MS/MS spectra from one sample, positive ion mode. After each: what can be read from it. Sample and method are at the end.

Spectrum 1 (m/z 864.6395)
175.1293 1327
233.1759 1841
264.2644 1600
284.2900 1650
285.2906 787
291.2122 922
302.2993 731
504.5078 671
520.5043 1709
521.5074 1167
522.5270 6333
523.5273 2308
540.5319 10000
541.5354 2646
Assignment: Composition C46H90NO13+; not identified further. A better scan would help confirm this. Observed at 10.6 min.

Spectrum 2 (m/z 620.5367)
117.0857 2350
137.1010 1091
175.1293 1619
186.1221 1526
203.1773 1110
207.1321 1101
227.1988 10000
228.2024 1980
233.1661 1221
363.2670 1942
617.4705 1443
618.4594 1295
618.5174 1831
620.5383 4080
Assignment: Tentative formulas, best first: C42H70NO2+ (score 0.08, explains 26%). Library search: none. Observed at 11.3 min.

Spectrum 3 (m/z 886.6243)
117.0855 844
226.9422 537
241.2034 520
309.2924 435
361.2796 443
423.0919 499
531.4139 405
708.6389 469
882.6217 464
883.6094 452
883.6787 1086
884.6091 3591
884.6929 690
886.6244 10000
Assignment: Tentative composition C46H89NNaO13+. Another ion of the same compound would help confirm this. Observed at 10.6 min.

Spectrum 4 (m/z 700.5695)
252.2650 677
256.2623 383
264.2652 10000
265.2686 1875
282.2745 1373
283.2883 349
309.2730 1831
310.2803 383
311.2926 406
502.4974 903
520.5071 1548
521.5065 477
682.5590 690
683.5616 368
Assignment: Composition C40H78NO8+; not identified further. A better scan would help confirm this. Much of the strong signal is not assigned to this ion. Observed at 10.7 min.

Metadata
Organism or sample type: Homo sapiens
Mass spectrometer: maXis
Study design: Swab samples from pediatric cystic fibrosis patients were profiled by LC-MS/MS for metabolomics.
Clinical group: pediatric cystic fibrosis
Method: maXis LC-MS/MS
Dataset: Pediatric CF samples
Repository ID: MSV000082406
